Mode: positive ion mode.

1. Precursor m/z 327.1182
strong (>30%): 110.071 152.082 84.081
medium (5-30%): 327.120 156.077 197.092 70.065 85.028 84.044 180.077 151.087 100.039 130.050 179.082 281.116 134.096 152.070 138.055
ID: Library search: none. Formula: undetermined. Losses from the precursor: C6H8O6 to 151.087. Low-mass fragments fit 152.082 C7H10N3O+, 110.071 C5H8N3+, 84.081 C5H10N+. tR 1.1 min.

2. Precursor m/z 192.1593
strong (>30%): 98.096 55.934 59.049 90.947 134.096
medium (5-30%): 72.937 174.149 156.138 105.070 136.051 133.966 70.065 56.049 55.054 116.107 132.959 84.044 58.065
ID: Tentatively Triisopropanolamine, CC(O)CN(CC(C)O)CC(C)O (C9H21NO3, [M+H]+). tR 1.1 min.
Ranked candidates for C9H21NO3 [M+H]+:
Triisopropanolamine, CC(O)CN(CC(C)O)CC(C)O: 0.58
not listed: 0.42

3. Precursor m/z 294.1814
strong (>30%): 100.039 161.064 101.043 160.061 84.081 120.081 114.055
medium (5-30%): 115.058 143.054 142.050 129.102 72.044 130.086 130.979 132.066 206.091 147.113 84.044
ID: Likely phenylalanyllysine, NCCCCC(NC(=O)C(N)Cc1ccccc1)C(=O)O or a close isomer (C15H23N3O3, [M+H]+). Likely class: Carboxylic acids and derivatives. This scan alone may not settle the call. tR 1.1 min.
Ranked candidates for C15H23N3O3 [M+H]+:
phenylalanyllysine, NCCCCC(NC(=O)C(N)Cc1ccccc1)C(=O)O: 0.72
not listed: 0.28

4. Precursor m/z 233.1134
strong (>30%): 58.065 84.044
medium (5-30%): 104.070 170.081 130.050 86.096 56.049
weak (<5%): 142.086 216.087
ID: Fragments: 170.081 C8H12NO3+, 104.070 C4H10NO2+, 84.044 C4H6NO+, 58.065 C3H8N+. Likely gamma-Glutamyl-2-aminobutyric acid, CCC(NC(=O)CCC(N)C(=O)O)C(=O)O (C9H16N2O5, [M+H]+). Likely class: Carboxylic acids and derivatives. tR 1.1 min.
Ranked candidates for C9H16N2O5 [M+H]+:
gamma-Glutamyl-2-aminobutyric acid, CCC(NC(=O)CCC(N)C(=O)O)C(=O)O: 0.83
not listed: 0.17

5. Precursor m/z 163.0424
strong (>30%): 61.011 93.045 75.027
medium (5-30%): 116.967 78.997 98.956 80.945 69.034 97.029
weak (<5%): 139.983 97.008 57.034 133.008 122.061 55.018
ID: C6H11O3S+; most likely C6H10O3S as [M+H]+. No structure assigned. tR 1.2 min.
Ranked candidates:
5-methylsulfanyl-3-oxopentanoic acid, CSCCC(=O)CC(=O)O as [M+H]+: 0.39
S5-methyl-5-thio-ribose, CSCC1OC(O)C(O)C1O as [M+H-H2O]+: 0.08
1,2-dihydroxy-5-(methylthio)pent-1-en-3-one, CSCCC(=O)C(O)=CO as [M+H]+: 0.05
not listed: 0.48

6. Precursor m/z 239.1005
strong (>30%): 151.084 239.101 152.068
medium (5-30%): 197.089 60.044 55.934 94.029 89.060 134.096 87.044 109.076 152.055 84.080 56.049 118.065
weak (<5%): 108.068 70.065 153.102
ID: Likely 2,5-Bis(acetylamino)pentanoic acid, CC(=O)NCCCC(NC(C)=O)C(=O)O (C9H16N2O4, [M+Na]+). Likely class: Carboxylic acids and derivatives. tR 1.2 min.
Ranked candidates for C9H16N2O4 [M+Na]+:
2,5-Bis(acetylamino)pentanoic acid, CC(=O)NCCCC(NC(C)=O)C(=O)O: 0.89
not listed: 0.11

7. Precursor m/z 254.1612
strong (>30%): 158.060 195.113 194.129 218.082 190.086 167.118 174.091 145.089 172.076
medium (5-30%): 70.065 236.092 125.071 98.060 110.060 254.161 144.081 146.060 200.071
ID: C11H20N5O2+; most likely C11H19N5O2 as [M+H]+. No structure assigned. tR 1.2 min.
Ranked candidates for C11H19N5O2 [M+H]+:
Verpacamide A, NC(N)=NCCCC1NC(=O)C2CCCN2C1=O: 0.38
not listed: 0.62

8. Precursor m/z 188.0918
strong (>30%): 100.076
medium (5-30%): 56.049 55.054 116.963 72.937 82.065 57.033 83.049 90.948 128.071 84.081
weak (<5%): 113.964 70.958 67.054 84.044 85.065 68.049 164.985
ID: C8H14NO4+; most likely C8H13NO4 as [M+H]+. No structure assigned. tR 1.3 min.
Ranked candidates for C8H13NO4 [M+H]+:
6-acetamido-2-oxohexanoic acid, CC(=O)NCCCCC(=O)C(=O)O: 0.14
2-acetamido-6-oxohexanoic acid, CC(=O)NC(CCCC=O)C(=O)O: 0.05
not listed: 0.81

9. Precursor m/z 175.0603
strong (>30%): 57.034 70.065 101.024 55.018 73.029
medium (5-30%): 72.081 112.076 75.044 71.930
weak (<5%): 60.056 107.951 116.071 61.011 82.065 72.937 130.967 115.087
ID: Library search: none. Formula: undetermined. Low-mass fragments fit 70.065 C4H8N+, 57.034 C3H5O+, 55.018 C3H3O+. tR 1.3 min.

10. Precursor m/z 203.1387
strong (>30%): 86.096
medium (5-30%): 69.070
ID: Peaks explained: 86.096 C5H12N+, 69.070 C5H9+. C9H19N2O3+; most likely C9H18N2O3 as [M+H]+. No structure assigned. Likely class: Carboxylic acids and derivatives. tR 1.3 min.
Ranked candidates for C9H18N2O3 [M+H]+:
Leu-ala, CC(C)CC(N)C(=O)NC(C)C(=O)O: 0.28
Ala-Ile, CCC(C)C(NC(=O)C(C)N)C(=O)O: 0.08
Ala-Leu, CC(C)CC(NC(=O)C(C)N)C(=O)O: 0.04
H-ile-ala-oh, CCC(C)C(N)C(=O)NC(C)C(=O)O: 0.04
not listed: 0.56

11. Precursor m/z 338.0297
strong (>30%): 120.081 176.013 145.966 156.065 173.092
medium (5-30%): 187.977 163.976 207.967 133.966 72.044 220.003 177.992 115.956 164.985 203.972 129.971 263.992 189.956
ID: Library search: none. Formula: undetermined. Low-mass fragments fit 156.065 C7H10NO3+, 120.081 C8H10N+, 72.044 C3H6NO+. tR 1.3 min.

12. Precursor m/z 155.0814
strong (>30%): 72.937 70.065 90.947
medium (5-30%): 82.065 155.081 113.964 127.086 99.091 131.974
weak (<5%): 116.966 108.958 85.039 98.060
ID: Ion formula probably C7H11N2O2+. Much of the strong signal is not assigned to this ion. tR 1.3 min.

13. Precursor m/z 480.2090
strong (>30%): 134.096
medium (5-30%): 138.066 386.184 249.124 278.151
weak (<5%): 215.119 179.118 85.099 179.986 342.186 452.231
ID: Ion formula probably C21H30N5O8+. Another ion of the same compound would help confirm this. tR 1.6 min.

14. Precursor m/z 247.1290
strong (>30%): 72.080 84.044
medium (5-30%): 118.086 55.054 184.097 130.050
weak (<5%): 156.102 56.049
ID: Likely gamma-glutamylvaline, CC(C)C(NC(=O)CCC(N)C(=O)O)C(=O)O (C10H18N2O5, [M+H]+). Likely class: Carboxylic acids and derivatives. tR 1.7 min.
Ranked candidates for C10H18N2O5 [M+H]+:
gamma-glutamylvaline, CC(C)C(NC(=O)CCC(N)C(=O)O)C(=O)O: 0.71
2-amino-5-[[(1S)-1-carboxybutyl]amino]-5-oxopentanoic acid, CCCC(NC(=O)CCC(N)C(=O)O)C(=O)O: 0.04
not listed: 0.25

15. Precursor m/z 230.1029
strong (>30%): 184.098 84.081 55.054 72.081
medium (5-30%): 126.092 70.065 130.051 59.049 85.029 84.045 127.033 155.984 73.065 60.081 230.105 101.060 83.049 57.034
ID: Peaks explained: 126.092 C7H12NO+, 84.081 C5H10N+, 72.081 C4H10N+, 70.065 C4H8N+, 59.049 C3H7O+, 55.054 C4H7+. C10H16NO5+; most likely C10H15NO5 as [M+H]+. No structure assigned. Likely class: Carboxylic acids and derivatives. tR 1.7 min.
Ranked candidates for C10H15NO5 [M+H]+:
CC(C)C(C(=O)O)N1C(=O)CCC1C(=O)O (in silico): 0.16
CC(C)C(C(=O)O)N1CC(C(=O)O)CC1=O: 0.05
not listed: 0.79

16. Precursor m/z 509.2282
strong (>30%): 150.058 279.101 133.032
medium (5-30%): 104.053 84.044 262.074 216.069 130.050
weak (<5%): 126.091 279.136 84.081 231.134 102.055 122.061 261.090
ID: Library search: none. Formula: undetermined. Low-mass fragments fit 130.050 C5H8NO3+, 84.044 C4H6NO+. tR 1.7 min.

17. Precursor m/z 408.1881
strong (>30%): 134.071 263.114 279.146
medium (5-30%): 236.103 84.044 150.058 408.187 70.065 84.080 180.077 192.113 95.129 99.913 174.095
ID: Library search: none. Ranked ion formulas (unconfirmed): C18H26N5O6+ (80% of fragment height). Losses from the precursor: C5H7NO3 to 279.146. Low-mass fragments fit 134.071 C7H8N3+, 84.044 C4H6NO+, 70.065 C4H8N+. tR 1.8 min.

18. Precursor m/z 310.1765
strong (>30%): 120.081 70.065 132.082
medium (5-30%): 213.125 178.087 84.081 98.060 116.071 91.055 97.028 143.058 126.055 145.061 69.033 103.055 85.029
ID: [M+H]+ of C15H23N3O4; a weak lead is Pro-Pro-Pro, O=C(O)C1CCCN1C(=O)C1CCCN1C(=O)C1CCCN1 or something close to it. tR 1.8 min.
Ranked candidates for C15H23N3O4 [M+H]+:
Pro-Pro-Pro, O=C(O)C1CCCN1C(=O)C1CCCN1C(=O)C1CCCN1: 0.64
not listed: 0.36

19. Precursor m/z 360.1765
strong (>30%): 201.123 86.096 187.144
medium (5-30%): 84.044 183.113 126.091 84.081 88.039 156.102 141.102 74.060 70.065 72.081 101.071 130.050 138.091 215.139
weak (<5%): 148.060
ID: C15H26N3O7+; most likely C15H25N3O7 as [M+H]+. No structure assigned. Likely class: Carboxylic acids and derivatives. This scan alone may not settle the call. tR 1.8 min.
Ranked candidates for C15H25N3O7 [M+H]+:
CC(=O)NCCCCC(NC(=O)CCC(NC(C)=O)C(=O)O)C(=O)O (in silico): 0.15
not listed: 0.85

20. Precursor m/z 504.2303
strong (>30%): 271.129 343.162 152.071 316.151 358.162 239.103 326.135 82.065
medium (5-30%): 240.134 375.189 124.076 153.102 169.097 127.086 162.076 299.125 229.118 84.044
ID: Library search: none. Formula: undetermined. Low-mass fragments fit 152.071 C8H10NO2+, 124.076 C7H10NO+, 82.065 C5H8N+. tR 1.8 min.

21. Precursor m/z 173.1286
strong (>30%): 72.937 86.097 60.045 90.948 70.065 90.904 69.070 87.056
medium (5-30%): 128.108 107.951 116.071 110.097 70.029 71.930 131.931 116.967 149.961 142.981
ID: Peaks explained: 86.097 C5H12N+, 70.065 C4H8N+, 69.070 C5H9+, 60.045 C2H6NO+. Ion formula C8H17N2O2+; adduct and structure open. Likely class: Carboxylic acids and derivatives. May be an in-source fragment. tR 1.8 min.

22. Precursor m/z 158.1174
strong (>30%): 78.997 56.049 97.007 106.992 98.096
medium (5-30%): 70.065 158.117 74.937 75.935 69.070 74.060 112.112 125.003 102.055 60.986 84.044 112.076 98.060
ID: Ion formula C8H16NO2+; adduct and structure open. tR 1.9 min.

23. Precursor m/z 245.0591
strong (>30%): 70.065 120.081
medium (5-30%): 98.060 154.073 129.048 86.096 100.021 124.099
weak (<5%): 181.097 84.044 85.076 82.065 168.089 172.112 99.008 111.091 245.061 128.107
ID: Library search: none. Ranked ion formulas (unconfirmed): C9H13N2O4S+ (91% of fragment height). If right, neutral C9H12N2O4S, [M+H]+. Low-mass fragments fit 120.081 C8H10N+, 98.060 C5H8NO+, 70.065 C4H8N+. tR 2.0 min.

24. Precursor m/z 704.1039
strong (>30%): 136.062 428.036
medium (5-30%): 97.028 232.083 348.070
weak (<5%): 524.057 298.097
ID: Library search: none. Formula: undetermined. Low-mass fragments fit 136.062 C5H6N5+, 97.028 C5H5O2+. tR 2.0 min.

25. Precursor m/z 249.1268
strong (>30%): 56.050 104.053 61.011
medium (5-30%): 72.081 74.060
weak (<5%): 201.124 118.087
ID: [M+H]+ of C10H20N2O3S; a weak lead is met-val, CSCCC(N)C(=O)NC(C(=O)O)C(C)C or something close to it. Likely class: Carboxylic acids and derivatives. tR 2.1 min.
Ranked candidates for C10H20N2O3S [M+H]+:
met-val, CSCCC(N)C(=O)NC(C(=O)O)C(C)C: 0.62
not listed: 0.38

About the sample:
Organism or sample type: Amycolatopsis japonicum
Mass spectrometer: Orbitrap ID-X
Preparation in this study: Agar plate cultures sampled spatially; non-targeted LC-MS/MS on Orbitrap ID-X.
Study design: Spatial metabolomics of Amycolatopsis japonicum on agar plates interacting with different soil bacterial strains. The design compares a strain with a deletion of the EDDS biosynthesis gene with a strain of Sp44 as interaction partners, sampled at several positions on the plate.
Run details: setting: agar plate
Data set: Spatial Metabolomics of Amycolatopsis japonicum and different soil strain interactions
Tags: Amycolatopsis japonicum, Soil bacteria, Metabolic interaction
